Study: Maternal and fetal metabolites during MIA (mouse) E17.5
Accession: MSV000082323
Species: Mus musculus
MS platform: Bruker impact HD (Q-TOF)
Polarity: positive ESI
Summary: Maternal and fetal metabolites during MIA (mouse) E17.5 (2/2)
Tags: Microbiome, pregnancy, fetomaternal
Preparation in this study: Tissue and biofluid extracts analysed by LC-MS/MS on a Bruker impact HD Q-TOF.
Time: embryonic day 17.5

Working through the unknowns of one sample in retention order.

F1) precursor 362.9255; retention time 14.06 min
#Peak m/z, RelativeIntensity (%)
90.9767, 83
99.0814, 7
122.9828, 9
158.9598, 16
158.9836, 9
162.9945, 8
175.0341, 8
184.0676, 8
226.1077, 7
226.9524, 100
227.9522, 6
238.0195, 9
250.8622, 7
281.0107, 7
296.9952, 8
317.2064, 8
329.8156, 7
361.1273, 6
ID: Likely inorganic or metal-containing ion.

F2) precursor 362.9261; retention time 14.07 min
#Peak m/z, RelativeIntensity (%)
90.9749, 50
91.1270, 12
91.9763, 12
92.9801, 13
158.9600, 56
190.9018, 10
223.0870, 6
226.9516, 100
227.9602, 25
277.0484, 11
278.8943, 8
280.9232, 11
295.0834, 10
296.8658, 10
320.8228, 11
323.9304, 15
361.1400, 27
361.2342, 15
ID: Likely inorganic or metal-containing ion.

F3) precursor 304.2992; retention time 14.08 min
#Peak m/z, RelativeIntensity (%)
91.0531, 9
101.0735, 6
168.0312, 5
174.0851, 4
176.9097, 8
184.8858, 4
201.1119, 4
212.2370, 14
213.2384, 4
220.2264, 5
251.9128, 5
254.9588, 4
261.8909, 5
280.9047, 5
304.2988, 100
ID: The ion is C21H38N+.

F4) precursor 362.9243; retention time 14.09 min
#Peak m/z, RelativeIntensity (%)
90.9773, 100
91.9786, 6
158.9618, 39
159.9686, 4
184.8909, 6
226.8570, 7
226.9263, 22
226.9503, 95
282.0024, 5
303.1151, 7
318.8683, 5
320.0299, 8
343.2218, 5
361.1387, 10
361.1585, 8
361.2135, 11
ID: Likely inorganic or metal-containing ion.

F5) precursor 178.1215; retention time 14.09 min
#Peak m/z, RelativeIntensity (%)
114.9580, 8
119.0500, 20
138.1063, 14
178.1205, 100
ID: Tentative composition C11H16NO+. This scan alone may not settle the call.

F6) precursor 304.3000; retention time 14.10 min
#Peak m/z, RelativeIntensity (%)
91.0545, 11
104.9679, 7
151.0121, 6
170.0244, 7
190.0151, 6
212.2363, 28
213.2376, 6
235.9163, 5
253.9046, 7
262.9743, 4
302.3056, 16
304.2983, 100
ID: Tentatively Benzododecinium, CCCCCCCCCCCC[N+](C)(C)Cc1ccccc1 or a related isomer (C21H38N, [M]+).

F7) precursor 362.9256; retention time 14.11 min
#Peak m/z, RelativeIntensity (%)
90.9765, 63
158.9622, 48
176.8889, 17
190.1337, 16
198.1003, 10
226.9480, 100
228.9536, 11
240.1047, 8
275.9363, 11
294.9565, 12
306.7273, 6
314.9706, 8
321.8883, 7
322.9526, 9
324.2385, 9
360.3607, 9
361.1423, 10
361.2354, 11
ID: Likely inorganic or metal-containing ion.

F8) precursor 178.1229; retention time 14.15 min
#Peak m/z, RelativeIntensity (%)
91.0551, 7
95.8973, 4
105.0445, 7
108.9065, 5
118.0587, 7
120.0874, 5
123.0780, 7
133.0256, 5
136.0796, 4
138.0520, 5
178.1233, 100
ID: Tentative composition C11H16NO+. This scan alone may not settle the call.

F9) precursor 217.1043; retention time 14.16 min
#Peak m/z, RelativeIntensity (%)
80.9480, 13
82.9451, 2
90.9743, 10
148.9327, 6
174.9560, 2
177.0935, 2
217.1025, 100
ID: Likely inorganic or metal-containing ion.

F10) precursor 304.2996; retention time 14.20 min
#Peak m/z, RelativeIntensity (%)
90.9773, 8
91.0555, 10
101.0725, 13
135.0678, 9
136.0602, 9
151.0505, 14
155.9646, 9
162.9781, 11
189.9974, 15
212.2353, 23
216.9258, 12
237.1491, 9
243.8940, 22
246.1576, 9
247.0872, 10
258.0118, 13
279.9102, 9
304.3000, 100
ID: The ion is C21H38N+.

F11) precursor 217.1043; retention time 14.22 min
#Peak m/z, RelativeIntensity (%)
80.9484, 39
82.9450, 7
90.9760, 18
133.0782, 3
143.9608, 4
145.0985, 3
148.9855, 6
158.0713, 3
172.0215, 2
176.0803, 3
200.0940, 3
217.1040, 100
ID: Likely inorganic or metal-containing ion.

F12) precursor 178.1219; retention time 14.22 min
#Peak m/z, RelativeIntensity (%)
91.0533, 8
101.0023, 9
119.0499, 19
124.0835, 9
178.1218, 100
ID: The ion is C11H16NO+.

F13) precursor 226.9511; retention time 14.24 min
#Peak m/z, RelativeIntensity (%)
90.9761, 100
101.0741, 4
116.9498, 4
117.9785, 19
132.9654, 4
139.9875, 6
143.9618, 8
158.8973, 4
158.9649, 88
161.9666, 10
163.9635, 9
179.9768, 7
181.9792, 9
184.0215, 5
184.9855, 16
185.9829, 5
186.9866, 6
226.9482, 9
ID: Likely inorganic or metal-containing ion.

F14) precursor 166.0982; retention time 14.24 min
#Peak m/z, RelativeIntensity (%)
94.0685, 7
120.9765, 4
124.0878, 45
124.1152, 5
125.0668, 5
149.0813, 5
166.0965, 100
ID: Tentative composition C8H12N3O+. This scan alone may not settle the call.

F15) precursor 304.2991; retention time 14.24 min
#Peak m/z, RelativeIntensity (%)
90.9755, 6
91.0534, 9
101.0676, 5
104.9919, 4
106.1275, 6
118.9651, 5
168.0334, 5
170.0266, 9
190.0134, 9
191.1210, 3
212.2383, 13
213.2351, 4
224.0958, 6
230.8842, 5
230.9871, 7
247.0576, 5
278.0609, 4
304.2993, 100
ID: Tentative composition C21H38N+. This scan alone may not settle the call.

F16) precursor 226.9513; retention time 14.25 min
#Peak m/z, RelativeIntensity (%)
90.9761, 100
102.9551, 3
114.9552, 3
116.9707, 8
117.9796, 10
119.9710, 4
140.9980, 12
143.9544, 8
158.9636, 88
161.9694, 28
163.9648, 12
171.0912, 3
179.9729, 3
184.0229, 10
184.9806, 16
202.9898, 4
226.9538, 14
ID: Likely inorganic or metal-containing ion.

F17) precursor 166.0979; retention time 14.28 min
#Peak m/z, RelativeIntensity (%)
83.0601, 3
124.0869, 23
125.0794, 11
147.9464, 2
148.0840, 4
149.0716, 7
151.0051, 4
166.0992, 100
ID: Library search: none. No formula scored well. Losses from the precursor: NH3 to 149.0716, C2H2O to 124.0869. By mass alone: 83.0601 C4H7N2+.

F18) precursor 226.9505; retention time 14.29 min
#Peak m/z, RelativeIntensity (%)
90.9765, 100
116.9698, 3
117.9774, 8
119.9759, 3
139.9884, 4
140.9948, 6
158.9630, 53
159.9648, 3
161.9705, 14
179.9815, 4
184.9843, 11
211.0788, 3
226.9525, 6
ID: Likely inorganic or metal-containing ion.

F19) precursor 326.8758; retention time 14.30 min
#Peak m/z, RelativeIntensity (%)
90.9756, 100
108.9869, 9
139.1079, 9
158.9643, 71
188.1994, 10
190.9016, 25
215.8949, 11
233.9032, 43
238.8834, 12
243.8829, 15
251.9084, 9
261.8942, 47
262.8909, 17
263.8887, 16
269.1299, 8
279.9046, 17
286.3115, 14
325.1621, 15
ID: Likely inorganic or metal-containing ion.

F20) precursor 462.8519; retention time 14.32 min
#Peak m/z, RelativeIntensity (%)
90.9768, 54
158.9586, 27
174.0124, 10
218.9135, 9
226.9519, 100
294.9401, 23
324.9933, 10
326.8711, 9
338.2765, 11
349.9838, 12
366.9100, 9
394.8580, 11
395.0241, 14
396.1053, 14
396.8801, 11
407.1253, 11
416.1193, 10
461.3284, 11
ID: Likely inorganic or metal-containing ion. This scan alone may not settle the call.

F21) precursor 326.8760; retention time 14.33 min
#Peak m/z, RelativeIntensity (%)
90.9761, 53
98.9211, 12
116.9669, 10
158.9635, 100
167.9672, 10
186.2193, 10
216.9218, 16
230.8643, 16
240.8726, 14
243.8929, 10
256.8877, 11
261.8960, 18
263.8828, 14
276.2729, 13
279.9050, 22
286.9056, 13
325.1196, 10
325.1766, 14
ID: Likely inorganic or metal-containing ion.

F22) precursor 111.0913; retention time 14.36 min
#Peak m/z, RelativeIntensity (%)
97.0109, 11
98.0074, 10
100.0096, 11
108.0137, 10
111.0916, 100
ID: Tentative composition C6H11N2+.

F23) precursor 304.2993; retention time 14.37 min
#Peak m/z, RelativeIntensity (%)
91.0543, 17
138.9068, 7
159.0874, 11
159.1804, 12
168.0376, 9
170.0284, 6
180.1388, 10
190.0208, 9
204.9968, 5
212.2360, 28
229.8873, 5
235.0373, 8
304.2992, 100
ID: [M]+ of C21H38N; probably Benzododecinium, CCCCCCCCCCCC[N+](C)(C)Cc1ccccc1 or a near isomer.

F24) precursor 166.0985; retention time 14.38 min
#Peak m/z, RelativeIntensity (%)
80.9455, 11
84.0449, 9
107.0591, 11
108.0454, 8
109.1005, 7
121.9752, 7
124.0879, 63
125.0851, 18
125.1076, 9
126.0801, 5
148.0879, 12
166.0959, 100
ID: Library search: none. No formula scored well. Losses from the precursor: H2O to 148.0879, C2H2O to 124.0879. By mass alone: 109.1005 C8H13+, 84.0449 C4H6NO+.

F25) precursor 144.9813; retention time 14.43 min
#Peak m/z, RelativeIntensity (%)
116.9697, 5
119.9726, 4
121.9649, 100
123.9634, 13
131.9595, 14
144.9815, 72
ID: Likely inorganic or metal-containing ion.
